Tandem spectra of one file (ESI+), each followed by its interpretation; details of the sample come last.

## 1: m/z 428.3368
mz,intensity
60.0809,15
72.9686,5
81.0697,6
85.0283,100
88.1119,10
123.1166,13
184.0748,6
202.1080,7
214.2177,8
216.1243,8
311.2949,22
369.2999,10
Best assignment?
Ion formula probably C24H46NO5+. A better scan would help confirm this. Estimated probability 0.83. The spectrum may be mixed. Observed at 3.8 min. Collision energy 30.
Fragment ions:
m/z 369.2999 C22H41O4+ (C2H5NO lost)
m/z 123.1166 C9H15+
m/z 88.1119 C5H14N+
m/z 85.0283 C4H5O2+
m/z 81.0697 C6H9+
m/z 60.0809 C3H10N+

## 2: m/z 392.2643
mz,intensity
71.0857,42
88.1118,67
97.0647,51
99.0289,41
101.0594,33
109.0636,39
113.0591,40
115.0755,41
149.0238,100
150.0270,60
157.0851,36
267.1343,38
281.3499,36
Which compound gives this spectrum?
Ion formula probably C19H38NO7+. Estimated probability 0.51. The spectrum may be mixed. Observed at 4.0 min. Collision energy 30.
Fragment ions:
m/z 157.0851 C8H13O3+
m/z 149.0238 C8H5O3+
m/z 115.0755 C6H11O2+
m/z 113.0591 C6H9O2+
m/z 101.0594 C5H9O2+
m/z 97.0647 C6H9O+
m/z 88.1118 C5H14N+
m/z 71.0857 C5H11+

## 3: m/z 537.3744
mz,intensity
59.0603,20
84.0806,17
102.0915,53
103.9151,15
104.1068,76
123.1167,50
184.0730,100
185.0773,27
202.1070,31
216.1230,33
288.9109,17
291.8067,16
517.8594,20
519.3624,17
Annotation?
Likely the lipid LPC 19:1 (C27H54NO7P, [M+H]+). The selected precursor is its M+1 isotope peak. Estimated probability 0.72. The spectrum may be mixed. Observed at 3.9 min. Collision energy 30.

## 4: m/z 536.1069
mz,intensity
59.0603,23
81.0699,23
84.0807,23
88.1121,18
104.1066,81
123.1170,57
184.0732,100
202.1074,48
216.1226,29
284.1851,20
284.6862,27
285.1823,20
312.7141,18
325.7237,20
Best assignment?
By mass alone: 123.1170 C9H15+, 104.1066 C5H14NO+, 88.1121 C5H14N+, 84.0807 C5H10N+, 81.0699 C6H9+, 59.0603 C2H7N2+. The spectrum may be mixed. Observed at 4.0 min. Collision energy 30.

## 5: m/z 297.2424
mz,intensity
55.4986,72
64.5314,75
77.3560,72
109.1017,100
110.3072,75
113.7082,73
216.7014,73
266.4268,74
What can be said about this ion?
The ion is C18H33O3+. A better scan would help confirm this. Much of the strong signal is not assigned to this ion. The spectrum may be mixed. Observed at 3.8 min. Collision energy 30.

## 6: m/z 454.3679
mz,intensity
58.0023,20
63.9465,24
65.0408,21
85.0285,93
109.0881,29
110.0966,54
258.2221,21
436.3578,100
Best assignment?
Mass differences fit H2O to 436.3578. Candidate ion formulas, none certain: C30H48NO2+, score 0.94. Top candidate: [M+H]+ of C30H47NO2. If C30H48NO2+: fragment formulas: 436.3578 C30H46NO+, 258.2221 C18H28N+, 110.0966 C7H12N+, 85.0285 C4H5O2+. The spectrum may be mixed. Observed at 4.0 min. Collision energy 30.

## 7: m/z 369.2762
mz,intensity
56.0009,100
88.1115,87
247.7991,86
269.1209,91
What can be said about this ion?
The ion is C23H38NaO2+. Another ion of the same compound would help confirm this. Much of the strong signal is not assigned to this ion. The spectrum may be mixed. Observed at 4.1 min. Collision energy 30.

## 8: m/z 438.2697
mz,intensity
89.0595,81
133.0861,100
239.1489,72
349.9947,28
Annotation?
Ion formula probably C20H40NO9+. Another ion of the same compound would help confirm this. Estimated probability 0.68. The spectrum may be mixed. Observed at 4.1 min. Collision energy 30.
Fragment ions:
m/z 239.1489 C10H23O6+ (C10H17NO3 lost)
m/z 133.0861 C6H13O3+
m/z 89.0595 C4H9O2+

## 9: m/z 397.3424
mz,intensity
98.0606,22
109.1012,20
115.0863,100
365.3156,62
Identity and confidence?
Ion formula probably C23H45N2O3+. Estimated probability 0.85. The spectrum may be mixed. Observed at 3.9 min. Collision energy 30.
Fragment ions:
m/z 365.3156 C22H41N2O2+ (CH4O lost)
m/z 115.0863 C5H11N2O+
m/z 109.1012 C8H13+
m/z 98.0606 C5H8NO+

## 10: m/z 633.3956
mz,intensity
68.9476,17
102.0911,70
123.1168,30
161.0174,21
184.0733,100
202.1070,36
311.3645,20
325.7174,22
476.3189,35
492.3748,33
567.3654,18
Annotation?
Mass differences fit C2H8NO4P to 492.3748. By mass alone: 123.1168 C9H15+, 102.0911 C5H12NO+. Observed at 4.1 min. Collision energy 30.

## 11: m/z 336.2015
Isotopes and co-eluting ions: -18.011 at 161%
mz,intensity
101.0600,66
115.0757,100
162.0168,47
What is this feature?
Ion formula probably C15H30NO7+. Estimated probability 0.71. Observed at 3.8 min. Collision energy 30.
Fragment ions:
m/z 115.0757 C6H11O2+
m/z 101.0600 C5H9O2+

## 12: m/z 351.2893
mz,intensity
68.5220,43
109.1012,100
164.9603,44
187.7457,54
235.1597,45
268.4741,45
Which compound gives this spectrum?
Ion formula probably C22H39O3+. Much of the strong signal is not assigned to this ion. The spectrum may be mixed. Observed at 3.9 min. Collision energy 30.

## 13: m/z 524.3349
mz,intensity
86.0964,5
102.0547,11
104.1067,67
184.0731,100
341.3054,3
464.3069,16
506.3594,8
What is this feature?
C25H51NO8P+; most likely C25H50NO8P as [M+H]+. No structure assigned. Likely class: Glycerophospholipids. Estimated probability 0.95. The spectrum may be mixed. Observed at 4.1 min. Collision energy 30.
Fragment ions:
m/z 184.0731 C5H15NO4P+
m/z 104.1067 C5H14NO+
m/z 102.0547 C4H8NO2+
m/z 86.0964 C5H12N+

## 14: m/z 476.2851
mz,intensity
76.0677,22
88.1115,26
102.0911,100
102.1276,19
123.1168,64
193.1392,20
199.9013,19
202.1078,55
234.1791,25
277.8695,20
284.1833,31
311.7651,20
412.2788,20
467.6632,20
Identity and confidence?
By mass alone: 123.1168 C9H15+, 102.1276 C6H16N+, 102.0911 C5H12NO+, 88.1115 C5H14N+. The spectrum may be mixed. Observed at 4.0 min. Collision energy 30.

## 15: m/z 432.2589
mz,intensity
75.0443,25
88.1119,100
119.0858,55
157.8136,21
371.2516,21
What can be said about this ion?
By mass alone: 88.1119 C5H14N+, 75.0443 C3H7O2+. The spectrum may be mixed. Observed at 4.1 min. Collision energy 30.

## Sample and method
Source: Caenorhabditis elegans
Mass spectrometer: Thermo Orbitrap ID-X Tribrid
Study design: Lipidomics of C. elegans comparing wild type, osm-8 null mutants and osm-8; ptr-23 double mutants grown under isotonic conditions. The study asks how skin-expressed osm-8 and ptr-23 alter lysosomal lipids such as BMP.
Sample metadata: medium: NGM plates with OP50, 51 mM NaCl; time: day 1 adult; genotype: wild type; method: positive mode lipidomics, C18; material: whole worms (day 1 adults)
Dataset: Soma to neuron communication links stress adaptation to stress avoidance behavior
